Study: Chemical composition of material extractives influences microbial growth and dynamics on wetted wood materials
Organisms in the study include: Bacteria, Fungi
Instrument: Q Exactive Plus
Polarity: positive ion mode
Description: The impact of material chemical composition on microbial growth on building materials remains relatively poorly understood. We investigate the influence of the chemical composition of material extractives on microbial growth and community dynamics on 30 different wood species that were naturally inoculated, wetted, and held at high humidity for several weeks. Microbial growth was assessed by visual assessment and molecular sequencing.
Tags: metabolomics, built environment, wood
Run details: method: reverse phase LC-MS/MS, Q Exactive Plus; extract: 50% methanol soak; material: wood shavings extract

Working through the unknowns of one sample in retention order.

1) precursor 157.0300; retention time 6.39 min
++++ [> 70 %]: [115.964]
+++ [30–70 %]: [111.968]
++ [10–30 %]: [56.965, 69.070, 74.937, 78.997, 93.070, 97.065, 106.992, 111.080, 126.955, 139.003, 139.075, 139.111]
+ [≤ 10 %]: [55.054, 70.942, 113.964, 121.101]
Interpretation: By mass alone: 93.070 C7H9+, 69.070 C5H9+, 55.054 C4H7+. No confident formula. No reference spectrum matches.

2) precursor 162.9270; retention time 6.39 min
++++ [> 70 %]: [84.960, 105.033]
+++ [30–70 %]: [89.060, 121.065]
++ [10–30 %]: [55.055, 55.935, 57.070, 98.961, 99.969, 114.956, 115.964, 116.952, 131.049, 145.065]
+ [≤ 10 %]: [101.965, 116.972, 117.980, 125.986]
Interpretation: Likely inorganic or metal-containing ion.

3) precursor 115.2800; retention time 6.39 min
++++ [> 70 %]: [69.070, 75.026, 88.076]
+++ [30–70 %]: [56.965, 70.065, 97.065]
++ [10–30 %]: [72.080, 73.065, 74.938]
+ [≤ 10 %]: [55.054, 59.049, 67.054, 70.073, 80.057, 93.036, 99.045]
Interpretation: No confident formula. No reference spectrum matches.

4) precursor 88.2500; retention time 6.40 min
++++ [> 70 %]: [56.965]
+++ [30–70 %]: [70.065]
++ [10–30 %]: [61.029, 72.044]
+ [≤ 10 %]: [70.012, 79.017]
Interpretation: No confident formula. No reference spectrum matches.

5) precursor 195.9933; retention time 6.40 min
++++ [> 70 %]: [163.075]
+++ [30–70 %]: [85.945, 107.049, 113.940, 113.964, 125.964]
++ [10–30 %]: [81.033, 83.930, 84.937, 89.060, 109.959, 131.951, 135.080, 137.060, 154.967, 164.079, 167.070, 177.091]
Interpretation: No confident formula. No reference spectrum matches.

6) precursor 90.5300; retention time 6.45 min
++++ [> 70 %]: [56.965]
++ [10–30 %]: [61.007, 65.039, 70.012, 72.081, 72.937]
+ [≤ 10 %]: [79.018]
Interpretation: No confident formula. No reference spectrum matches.

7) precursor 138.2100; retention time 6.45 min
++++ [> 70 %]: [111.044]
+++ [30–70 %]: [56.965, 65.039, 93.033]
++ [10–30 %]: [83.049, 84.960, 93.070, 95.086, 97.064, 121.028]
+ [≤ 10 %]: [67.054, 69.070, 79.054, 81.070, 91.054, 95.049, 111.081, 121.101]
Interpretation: No confident formula. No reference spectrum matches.

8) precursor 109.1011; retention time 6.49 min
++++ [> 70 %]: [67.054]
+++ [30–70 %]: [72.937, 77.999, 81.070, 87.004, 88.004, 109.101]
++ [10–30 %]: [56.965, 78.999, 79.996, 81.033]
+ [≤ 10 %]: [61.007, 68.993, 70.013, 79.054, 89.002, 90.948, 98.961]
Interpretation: Tentative composition C8H13+.

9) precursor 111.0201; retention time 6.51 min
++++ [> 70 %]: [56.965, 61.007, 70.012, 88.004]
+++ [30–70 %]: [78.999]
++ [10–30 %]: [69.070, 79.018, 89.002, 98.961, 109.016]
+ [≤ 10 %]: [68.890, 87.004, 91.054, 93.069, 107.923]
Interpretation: No confident formula. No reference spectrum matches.

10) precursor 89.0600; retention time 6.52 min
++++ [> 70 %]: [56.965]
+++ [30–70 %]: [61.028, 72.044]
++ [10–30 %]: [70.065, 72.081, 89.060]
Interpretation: Precursor loses C2H4 to 61.028. By mass alone: 61.028 C2H5O2+. No confident formula. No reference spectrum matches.

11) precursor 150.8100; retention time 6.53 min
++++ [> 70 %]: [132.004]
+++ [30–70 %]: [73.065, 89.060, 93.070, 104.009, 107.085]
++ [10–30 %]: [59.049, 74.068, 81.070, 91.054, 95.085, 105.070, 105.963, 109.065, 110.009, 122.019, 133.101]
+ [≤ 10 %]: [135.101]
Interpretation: No confident formula. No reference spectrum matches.

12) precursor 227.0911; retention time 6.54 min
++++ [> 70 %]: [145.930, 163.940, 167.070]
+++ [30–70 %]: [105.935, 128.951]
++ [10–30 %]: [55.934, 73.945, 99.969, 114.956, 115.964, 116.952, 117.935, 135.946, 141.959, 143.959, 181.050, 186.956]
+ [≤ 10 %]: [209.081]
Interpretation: C11H15O5+; most likely C11H14O5 as [M+H]+. No structure assigned. Much of the strong signal is not assigned to this ion.

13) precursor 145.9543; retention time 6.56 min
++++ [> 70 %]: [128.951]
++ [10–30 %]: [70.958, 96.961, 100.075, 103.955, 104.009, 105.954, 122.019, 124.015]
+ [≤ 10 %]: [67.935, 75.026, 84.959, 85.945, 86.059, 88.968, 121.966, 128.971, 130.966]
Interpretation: Likely inorganic or metal-containing ion.

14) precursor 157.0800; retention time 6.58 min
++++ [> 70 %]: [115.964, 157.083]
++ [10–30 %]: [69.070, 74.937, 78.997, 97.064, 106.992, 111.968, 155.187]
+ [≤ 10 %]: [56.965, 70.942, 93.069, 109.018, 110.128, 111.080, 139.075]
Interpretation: By mass alone: 93.069 C7H9+, 69.070 C5H9+. No confident formula. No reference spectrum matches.

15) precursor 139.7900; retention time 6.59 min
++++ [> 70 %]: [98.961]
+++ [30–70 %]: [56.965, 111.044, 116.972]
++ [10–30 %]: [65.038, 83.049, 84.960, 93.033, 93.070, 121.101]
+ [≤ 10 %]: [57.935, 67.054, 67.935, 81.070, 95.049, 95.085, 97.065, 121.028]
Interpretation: No confident formula. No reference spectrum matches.

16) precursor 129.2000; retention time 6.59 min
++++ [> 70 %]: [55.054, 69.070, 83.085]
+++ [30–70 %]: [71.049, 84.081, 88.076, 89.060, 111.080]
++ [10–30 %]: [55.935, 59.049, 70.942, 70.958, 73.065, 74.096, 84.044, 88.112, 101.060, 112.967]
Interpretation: No confident formula. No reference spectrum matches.

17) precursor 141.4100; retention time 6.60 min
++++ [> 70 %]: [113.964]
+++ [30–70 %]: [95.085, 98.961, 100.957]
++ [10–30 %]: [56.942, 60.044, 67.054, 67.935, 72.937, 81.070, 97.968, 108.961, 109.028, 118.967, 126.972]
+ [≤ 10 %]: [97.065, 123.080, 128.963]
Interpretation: No confident formula. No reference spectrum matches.

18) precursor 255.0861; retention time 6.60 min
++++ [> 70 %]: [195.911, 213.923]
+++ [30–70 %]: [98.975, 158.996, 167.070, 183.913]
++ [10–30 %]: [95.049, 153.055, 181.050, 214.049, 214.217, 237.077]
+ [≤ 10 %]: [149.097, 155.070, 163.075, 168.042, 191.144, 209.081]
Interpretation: Tentative composition C12H15O6+. Much of the strong signal is not assigned to this ion.

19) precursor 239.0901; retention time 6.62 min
++++ [> 70 %]: [105.033 [C7H5O+], 163.075 [C10H11O2+]]
+++ [30–70 %]: [59.049 [C3H7O+], 161.059 [C10H9O2+]]
++ [10–30 %]: [133.065 [C9H9O+], 239.090 [precursor]]
+ [≤ 10 %]: [63.991, 89.060 [C4H9O2+], 91.055 [C7H7+], 123.045, 164.079, 185.982, 208.073]
Interpretation: Tentative composition C12H15O5+. This scan alone may not settle the call.

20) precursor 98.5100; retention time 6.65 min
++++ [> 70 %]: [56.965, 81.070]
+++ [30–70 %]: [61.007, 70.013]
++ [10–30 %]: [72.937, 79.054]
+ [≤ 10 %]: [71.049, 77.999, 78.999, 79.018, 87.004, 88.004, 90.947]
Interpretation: No confident formula. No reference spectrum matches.

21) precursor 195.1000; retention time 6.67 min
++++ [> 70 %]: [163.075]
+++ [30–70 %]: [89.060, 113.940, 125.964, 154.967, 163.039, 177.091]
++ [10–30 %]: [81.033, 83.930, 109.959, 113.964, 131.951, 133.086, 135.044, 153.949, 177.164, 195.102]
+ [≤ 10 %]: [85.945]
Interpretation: C11H15O3+; most likely C11H14O3 as [M+H]+. No structure assigned.

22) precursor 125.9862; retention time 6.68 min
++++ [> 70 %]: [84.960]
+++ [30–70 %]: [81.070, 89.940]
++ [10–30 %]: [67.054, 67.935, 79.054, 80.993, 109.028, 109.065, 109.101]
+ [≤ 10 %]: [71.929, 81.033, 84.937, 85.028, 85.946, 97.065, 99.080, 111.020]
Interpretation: No confident formula. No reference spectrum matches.

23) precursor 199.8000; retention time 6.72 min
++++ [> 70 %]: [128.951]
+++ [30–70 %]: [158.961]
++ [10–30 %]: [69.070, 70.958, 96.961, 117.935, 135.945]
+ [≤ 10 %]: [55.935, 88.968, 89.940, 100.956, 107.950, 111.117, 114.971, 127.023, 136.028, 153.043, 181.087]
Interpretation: No confident formula. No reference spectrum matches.

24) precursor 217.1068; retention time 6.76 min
++++ [> 70 %]: [155.070 [C8H11O3+], 173.081 [C8H13O4+]]
+++ [30–70 %]: [111.044 [C6H7O2+], 217.106 [precursor]]
++ [10–30 %]: [83.049 [C5H7O+], 101.060 [C5H9O2+]]
+ [≤ 10 %]: [69.070 [C5H9+], 72.937, 128.951, 156.074, 199.096 [C10H15O4+]]
Interpretation: Tentatively Lactone G (AA-DEG), O=C1CCCCC(=O)OCCOCCO1 (C10H16O5, [M+H]+).
Structure candidates for C10H16O5 [M+H]+, most likely first: Lactone G (AA-DEG), O=C1CCCCC(=O)OCCOCCO1 (61%); not listed (39%)

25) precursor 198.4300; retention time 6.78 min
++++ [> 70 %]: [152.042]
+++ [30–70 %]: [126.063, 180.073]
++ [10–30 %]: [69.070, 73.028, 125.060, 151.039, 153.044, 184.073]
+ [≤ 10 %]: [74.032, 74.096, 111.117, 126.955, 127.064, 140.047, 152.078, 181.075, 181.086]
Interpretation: No confident formula. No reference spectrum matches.
